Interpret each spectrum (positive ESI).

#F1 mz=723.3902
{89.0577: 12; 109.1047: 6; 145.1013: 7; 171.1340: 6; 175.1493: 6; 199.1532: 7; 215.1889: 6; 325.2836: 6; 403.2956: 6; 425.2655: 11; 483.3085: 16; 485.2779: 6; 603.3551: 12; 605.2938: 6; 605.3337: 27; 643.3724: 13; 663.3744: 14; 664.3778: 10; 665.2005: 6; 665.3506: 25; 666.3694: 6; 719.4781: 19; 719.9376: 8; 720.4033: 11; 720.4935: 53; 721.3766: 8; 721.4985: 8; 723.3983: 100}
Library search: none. Formula: undetermined. Small ions: 145.1013 C11H13+. Elutes at 389 s.

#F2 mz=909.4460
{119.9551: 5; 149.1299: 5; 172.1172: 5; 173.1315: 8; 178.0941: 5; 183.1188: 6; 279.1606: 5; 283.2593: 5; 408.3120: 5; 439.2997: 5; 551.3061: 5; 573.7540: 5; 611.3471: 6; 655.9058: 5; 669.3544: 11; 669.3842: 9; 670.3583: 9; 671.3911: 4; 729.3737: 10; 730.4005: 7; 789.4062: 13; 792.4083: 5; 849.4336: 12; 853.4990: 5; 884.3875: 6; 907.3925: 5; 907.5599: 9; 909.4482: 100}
Best ion formula, uncertain: C44H70NaO18+. A better scan would help confirm this. Elutes at 389 s.

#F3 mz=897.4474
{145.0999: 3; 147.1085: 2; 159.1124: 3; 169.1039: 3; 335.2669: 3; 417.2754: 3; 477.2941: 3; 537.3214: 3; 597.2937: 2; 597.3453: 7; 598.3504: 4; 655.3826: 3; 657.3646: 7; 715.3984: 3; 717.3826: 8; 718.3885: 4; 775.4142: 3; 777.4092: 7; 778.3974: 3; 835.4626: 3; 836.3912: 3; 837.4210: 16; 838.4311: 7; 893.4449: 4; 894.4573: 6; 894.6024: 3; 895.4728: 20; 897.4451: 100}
Best ion formula, uncertain: C43H70NaO18+. A better scan would help confirm this. Estimated probability 0.71. Elutes at 390 s.
Annotated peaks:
145.0999: C11H13+
477.2941: C29H42NaO4+
537.3214: C24H50NaO11+
597.2937: C23H49O17+
715.3984: C38H60NaO11+
717.3826: C37H58NaO12+
775.4142: C38H63O16+
837.4210: C41H66NaO16+ loss of C2H4O2
897.4451: C43H70NaO18+ precursor

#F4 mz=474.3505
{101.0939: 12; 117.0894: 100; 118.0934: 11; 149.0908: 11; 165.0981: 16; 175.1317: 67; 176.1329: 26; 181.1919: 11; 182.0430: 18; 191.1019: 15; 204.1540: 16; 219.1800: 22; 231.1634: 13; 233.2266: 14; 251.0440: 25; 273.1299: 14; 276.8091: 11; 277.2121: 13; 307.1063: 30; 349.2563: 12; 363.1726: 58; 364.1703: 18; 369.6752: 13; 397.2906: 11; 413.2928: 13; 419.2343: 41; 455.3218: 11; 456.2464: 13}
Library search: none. Formula: undetermined. Small ions: 149.0908 C5H13N2O3+. Elutes at 390 s.

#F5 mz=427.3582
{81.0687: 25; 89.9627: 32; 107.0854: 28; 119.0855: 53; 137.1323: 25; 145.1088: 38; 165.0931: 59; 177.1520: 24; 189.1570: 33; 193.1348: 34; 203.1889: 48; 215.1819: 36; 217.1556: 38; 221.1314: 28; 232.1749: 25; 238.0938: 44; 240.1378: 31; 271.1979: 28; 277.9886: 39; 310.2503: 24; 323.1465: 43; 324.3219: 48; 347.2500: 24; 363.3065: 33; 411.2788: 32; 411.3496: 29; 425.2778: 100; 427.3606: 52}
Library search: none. Formula: undetermined. Small ions: 137.1323 C10H17+, 119.0855 C9H11+, 107.0854 C8H11+. Elutes at 390 s.

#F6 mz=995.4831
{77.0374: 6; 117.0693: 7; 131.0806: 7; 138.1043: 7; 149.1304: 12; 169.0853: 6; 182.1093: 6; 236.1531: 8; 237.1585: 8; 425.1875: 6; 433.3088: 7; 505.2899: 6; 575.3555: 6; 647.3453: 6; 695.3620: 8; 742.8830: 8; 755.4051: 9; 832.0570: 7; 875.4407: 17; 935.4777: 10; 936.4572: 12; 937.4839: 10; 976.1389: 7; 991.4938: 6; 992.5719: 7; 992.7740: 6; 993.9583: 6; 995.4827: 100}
Best ion formula, uncertain: C48H76NaO20+. Estimated probability 0.68. Elutes at 390 s.
Annotated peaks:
77.0374: C6H5+
117.0693: C9H9+
169.0853: C9H13O3+
182.1093: C14H14+•
995.4827: C48H76NaO20+ precursor

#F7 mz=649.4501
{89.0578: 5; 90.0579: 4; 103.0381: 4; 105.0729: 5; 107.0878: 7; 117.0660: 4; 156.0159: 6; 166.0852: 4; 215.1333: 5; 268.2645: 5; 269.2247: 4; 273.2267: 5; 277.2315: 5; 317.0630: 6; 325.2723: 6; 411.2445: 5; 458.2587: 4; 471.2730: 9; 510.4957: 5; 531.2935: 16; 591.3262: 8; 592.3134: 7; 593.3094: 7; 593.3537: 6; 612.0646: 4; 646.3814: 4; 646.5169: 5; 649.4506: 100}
Best ion formula, uncertain: C32H66NaO11+. A better scan would help confirm this. Elutes at 391 s.

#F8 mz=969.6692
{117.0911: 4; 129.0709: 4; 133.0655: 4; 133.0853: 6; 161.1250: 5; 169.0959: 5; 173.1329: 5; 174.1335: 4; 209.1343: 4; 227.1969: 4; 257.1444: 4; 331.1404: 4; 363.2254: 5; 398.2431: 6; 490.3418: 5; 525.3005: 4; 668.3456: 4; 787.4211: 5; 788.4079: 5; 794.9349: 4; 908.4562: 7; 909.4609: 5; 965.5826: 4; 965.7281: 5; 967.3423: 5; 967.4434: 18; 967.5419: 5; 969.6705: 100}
Composition C48H98NaO17+; not identified further. Another ion of the same compound would help confirm this. Elutes at 391 s.

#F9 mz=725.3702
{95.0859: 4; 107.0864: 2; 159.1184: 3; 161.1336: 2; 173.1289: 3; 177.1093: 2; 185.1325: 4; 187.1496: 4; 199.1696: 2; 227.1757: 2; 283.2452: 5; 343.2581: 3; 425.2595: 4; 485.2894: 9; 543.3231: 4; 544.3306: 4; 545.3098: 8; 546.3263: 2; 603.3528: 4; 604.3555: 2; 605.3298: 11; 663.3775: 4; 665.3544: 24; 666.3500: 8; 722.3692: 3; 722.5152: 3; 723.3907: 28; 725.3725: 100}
Best ion formula, uncertain: C35H58NaO14+. A better scan would help confirm this. Estimated probability 0.78. Elutes at 393 s.
Annotated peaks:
95.0859: C7H11+
185.1325: C14H17+
199.1696: C12H23O2+
343.2581: C21H36NaO2+
485.2894: C27H42NaO6+
545.3098: C29H46NaO8+
665.3544: C35H53O12+ loss of H5NaO2
725.3725: C35H58NaO14+ precursor

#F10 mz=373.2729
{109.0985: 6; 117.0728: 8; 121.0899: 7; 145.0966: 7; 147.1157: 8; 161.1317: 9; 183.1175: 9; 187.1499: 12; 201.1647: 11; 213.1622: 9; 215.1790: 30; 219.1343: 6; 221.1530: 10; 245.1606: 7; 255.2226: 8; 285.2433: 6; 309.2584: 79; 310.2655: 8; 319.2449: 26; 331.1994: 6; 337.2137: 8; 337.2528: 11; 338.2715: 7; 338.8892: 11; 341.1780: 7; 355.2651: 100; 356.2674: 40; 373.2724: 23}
Composition C24H37O3+; not identified further. Elutes at 394 s.

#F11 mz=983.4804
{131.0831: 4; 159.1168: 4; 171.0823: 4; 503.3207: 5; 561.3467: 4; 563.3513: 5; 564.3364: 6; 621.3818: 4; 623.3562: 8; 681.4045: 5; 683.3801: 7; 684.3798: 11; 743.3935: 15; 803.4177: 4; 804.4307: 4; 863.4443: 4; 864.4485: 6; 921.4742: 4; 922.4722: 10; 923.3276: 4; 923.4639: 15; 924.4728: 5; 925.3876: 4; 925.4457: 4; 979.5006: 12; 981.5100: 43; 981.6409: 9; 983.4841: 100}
Best ion formula, uncertain: C47H76NaO20+. Estimated probability 0.59. Elutes at 394 s.
Annotated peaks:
159.1168: C12H15+
561.3467: C25H53O13+
563.3513: C30H52NaO8+
684.3798: C37H57NaO10+•
803.4177: C41H64NaO14+
863.4443: C45H67O16+
921.4742: C46H74NaO17+ loss of CH2O3
983.4841: C47H76NaO20+ precursor

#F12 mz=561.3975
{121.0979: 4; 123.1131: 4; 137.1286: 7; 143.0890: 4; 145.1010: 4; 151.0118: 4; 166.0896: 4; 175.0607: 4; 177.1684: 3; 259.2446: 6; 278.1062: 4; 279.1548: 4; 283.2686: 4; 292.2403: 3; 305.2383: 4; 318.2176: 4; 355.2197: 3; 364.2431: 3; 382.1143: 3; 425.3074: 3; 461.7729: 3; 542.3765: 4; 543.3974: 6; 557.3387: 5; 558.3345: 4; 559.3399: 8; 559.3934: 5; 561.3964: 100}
Best ion formula, uncertain: C28H58NaO9+. A better scan would help confirm this. Elutes at 394 s.

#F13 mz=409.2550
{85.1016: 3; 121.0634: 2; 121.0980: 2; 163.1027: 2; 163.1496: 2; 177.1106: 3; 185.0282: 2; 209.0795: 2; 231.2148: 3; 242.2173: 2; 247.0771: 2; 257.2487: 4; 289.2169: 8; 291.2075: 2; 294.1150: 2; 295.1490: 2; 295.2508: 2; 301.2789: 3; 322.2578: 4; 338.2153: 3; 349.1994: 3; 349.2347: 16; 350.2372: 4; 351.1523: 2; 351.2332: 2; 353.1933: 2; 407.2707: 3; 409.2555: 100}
Best ion formula, uncertain: C21H38NaO6+. Elutes at 396 s.

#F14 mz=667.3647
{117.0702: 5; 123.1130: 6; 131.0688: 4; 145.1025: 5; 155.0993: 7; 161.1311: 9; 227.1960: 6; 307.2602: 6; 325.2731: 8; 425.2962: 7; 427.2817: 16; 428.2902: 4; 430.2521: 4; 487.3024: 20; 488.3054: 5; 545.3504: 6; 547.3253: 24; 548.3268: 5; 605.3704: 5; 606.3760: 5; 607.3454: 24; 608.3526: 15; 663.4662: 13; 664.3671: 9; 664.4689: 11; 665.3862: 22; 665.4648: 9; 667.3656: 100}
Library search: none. Formula: undetermined. Mass differences fit C2H4O2 to 607.3454, C6H12O6 to 487.3024. Small ions: 117.0702 C9H9+. Elutes at 398 s.

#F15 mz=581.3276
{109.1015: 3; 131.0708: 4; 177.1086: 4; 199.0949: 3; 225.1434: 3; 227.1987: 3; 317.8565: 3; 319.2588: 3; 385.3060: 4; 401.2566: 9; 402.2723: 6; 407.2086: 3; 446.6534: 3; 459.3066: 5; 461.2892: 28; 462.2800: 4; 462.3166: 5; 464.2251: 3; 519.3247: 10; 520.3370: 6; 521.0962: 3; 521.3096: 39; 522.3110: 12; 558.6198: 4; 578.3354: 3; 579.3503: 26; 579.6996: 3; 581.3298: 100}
Best ion formula, uncertain: C31H49O10+. A better scan would help confirm this. Estimated probability 0.72. Elutes at 398 s.
Annotated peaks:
109.1015: C8H13+
131.0708: C6H11O3+
199.0949: C10H15O4+
227.1987: C14H27O2+
459.3066: C28H43O5+
461.2892: C27H41O6+
520.3370: C30H48O7+•
521.3096: C29H45O8+ loss of C2H4O2
581.3298: C31H49O10+ precursor

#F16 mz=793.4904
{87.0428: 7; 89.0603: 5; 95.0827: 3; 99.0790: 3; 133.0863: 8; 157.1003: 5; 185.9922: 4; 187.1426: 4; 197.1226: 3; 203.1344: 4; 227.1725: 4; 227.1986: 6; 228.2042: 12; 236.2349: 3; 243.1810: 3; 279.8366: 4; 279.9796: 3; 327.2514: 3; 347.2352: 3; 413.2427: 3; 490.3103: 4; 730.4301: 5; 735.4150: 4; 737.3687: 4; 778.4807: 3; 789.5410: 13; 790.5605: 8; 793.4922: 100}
Composition C38H74NaO15+; not identified further. Another ion of the same compound would help confirm this. Elutes at 398 s.

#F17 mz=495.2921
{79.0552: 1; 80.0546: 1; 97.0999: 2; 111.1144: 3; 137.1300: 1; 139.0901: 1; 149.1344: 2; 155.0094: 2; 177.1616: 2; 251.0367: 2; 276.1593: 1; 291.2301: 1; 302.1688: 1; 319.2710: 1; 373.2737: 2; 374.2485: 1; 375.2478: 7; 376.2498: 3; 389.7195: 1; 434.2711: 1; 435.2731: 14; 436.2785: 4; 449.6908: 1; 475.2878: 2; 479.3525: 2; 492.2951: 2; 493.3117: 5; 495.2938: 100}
Best ion formula, uncertain: C25H44NaO8+. Elutes at 399 s.

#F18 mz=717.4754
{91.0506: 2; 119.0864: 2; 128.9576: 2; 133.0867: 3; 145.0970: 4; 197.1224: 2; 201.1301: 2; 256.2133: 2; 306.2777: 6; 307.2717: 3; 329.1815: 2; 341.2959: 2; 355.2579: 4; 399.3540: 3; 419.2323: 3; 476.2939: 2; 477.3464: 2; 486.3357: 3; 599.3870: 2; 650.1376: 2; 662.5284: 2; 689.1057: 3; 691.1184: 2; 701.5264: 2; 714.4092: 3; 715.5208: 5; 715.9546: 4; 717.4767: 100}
Best ion formula, uncertain: C38H69O12+. A better scan would help confirm this. Elutes at 399 s.

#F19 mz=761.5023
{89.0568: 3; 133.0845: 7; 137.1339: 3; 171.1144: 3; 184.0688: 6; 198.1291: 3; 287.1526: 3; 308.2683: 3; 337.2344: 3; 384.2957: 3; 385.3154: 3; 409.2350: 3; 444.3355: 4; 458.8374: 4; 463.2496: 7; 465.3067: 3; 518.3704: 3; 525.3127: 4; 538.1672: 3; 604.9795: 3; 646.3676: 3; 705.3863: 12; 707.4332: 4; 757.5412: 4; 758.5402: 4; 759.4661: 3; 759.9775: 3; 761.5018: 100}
Best ion formula, uncertain: C40H73O13+. A better scan would help confirm this. Elutes at 399 s.

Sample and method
Sample origin: Homo sapiens
Instrument: maXis
Study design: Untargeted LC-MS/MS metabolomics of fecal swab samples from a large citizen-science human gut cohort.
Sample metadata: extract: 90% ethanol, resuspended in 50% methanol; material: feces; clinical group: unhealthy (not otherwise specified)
Data set: AmericanGut3K dataset
Accession: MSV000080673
